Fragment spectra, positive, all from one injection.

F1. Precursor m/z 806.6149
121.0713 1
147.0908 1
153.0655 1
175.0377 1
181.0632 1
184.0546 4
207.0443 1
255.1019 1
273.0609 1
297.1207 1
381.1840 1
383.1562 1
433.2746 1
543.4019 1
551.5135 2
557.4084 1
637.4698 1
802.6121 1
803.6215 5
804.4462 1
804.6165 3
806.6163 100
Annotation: By mass alone: 153.0655 C7H9N2O2+. No confident formula. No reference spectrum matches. Observed at 635 s.

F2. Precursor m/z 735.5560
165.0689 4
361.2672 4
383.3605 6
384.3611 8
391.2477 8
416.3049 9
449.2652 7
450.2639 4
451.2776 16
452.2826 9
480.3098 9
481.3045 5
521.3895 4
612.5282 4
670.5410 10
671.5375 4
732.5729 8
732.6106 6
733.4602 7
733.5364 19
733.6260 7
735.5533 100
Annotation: Precursor loses CH2O2 + H2O to 671.5375. No confident formula. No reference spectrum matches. Observed at 627 s.

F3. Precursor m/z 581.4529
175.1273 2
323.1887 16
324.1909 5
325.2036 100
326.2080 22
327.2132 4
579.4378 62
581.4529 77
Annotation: Candidate ion formulas, none certain: C33H61N2O6+, score 0.09. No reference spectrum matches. Observed at 635 s.

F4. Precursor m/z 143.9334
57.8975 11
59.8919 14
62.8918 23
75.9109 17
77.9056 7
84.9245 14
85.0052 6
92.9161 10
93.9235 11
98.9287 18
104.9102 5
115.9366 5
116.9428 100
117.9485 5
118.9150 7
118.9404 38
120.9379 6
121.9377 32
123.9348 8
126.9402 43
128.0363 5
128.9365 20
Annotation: Reads as inorganic or metal-containing ion. Estimated probability 0.80. Observed at 736 s.

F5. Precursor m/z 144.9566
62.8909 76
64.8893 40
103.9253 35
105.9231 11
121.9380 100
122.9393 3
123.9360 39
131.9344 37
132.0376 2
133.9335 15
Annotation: Reads as inorganic or metal-containing ion. Estimated probability 0.80. Observed at 730 s.

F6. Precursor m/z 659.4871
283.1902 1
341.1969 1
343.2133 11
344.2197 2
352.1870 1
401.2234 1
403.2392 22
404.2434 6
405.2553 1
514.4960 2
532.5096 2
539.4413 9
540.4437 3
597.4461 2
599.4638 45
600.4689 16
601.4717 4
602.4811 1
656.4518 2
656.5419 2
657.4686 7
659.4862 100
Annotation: Tentative composition C38H68NaO7+. Observed at 594 s.

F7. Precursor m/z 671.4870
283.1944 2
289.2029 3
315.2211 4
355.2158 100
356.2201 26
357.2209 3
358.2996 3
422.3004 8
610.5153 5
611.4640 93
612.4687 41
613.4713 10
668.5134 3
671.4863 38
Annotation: Tentative composition C39H68NaO7+. Observed at 601 s.

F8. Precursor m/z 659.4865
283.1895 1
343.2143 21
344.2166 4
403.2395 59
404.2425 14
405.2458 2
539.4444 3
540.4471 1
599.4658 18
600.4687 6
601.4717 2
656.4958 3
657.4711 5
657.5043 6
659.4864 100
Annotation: Tentative composition C38H68NaO7+. Observed at 599 s.

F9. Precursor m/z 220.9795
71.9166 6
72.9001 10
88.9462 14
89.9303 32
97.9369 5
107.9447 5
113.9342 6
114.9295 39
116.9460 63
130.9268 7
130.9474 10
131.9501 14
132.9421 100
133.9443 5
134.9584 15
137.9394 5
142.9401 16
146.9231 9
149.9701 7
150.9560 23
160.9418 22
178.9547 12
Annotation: Reads as inorganic or metal-containing ion. Estimated probability 0.80. Observed at 747 s.

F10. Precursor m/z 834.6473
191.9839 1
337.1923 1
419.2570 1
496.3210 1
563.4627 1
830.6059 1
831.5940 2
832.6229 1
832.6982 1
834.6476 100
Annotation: Tentative composition C47H89NNaO9+. This ion alone may not settle the call. Observed at 674 s.

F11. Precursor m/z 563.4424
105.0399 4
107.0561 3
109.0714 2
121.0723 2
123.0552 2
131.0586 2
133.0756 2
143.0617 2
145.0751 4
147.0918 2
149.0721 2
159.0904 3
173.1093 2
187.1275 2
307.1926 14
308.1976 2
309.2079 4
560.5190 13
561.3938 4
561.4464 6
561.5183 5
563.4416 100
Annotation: By mass alone: 147.0918 C9H11N2+, 133.0756 C8H9N2+, 123.0552 C6H7N2O+. No confident formula. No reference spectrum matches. Observed at 664 s.

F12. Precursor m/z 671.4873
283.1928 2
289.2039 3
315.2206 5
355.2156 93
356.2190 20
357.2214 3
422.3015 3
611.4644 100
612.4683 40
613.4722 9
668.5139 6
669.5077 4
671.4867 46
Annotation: Tentatively Uvaricin, CCCCCCCCCCC(OC(C)=O)C1CCC(C2CCC(C(O)CCCCCCCCCCCCC3=CC(C)OC3=O)O2)O1 or a related isomer (C39H68O7, [M+Na]+). Observed at 600 s.

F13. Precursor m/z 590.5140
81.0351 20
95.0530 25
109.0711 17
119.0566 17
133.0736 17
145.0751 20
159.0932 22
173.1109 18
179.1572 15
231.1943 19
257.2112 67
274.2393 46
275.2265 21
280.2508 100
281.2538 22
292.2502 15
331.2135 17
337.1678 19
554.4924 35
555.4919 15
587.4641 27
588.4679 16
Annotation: Precursor loses 2 H2O to 554.4924. No confident formula. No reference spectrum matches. Observed at 603 s.

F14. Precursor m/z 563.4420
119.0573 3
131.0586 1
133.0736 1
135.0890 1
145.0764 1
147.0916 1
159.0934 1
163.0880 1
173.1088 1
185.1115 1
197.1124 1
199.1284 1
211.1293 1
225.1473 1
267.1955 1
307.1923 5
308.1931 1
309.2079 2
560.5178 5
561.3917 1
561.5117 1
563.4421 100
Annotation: By mass alone: 147.0916 C9H11N2+, 145.0764 C9H9N2+. No confident formula. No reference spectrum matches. Observed at 682 s.

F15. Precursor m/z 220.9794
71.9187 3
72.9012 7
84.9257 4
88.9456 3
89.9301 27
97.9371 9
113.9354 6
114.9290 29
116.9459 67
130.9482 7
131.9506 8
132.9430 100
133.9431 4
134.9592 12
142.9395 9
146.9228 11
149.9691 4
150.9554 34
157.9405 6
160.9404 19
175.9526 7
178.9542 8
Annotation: Reads as inorganic or metal-containing ion. Estimated probability 0.80. Observed at 749 s.

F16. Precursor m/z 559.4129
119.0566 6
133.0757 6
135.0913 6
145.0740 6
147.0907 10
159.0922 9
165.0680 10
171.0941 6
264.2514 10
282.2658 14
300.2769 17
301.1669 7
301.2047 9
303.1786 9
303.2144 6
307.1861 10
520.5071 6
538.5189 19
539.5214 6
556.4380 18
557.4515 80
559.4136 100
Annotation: By mass alone: 135.0913 C8H11N2+, 133.0757 C8H9N2+. No confident formula. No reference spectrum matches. Observed at 608 s.

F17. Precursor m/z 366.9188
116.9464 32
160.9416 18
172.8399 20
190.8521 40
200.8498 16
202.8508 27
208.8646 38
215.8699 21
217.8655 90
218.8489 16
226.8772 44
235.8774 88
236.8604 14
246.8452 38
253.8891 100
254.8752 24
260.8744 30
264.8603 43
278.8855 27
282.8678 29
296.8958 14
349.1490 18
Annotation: Reads as inorganic or metal-containing ion. Estimated probability 0.80. Observed at 748 s.

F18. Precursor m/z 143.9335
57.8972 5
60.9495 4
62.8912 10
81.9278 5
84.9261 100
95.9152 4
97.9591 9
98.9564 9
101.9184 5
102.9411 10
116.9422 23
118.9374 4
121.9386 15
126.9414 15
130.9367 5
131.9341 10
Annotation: Reads as inorganic or metal-containing ion. Estimated probability 0.80. Observed at 739 s.

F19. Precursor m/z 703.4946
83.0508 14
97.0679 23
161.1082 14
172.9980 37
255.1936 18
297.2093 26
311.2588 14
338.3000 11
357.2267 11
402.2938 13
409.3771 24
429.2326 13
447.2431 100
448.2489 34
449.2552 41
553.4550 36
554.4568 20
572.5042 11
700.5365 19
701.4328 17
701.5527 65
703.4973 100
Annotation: No confident formula. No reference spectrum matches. Observed at 636 s.

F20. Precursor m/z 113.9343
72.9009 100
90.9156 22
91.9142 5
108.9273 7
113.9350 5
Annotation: Reads as inorganic or metal-containing ion. A better scan would help confirm this. Estimated probability 0.78. Observed at 748 s.

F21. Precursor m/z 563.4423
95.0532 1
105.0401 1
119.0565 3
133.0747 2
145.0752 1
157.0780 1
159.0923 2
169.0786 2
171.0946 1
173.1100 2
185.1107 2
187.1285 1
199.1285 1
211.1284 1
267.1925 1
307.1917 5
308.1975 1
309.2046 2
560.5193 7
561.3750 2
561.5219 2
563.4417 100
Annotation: No confident formula. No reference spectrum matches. Observed at 684 s.

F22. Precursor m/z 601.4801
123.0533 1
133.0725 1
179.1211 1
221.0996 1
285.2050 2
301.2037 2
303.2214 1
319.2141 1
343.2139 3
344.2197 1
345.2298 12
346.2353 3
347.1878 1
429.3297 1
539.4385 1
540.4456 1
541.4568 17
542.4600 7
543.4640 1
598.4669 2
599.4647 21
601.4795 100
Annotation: Precursor loses C2H4O2 to 541.4568. Candidate ion formulas, none certain: C33H65N2O7+, score 0.09. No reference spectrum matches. Observed at 634 s.

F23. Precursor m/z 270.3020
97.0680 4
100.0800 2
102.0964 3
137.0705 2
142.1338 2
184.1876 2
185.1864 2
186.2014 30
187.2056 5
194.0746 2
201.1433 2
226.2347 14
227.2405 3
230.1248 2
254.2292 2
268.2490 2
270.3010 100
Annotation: No confident formula. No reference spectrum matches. Observed at 685 s.

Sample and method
Species: Lobophytum sp.
MS platform: maXis
This injection: material: soft coral extract
Dataset: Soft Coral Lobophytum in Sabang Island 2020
Tags: Soft Coral, Diterpene, Cembranoids
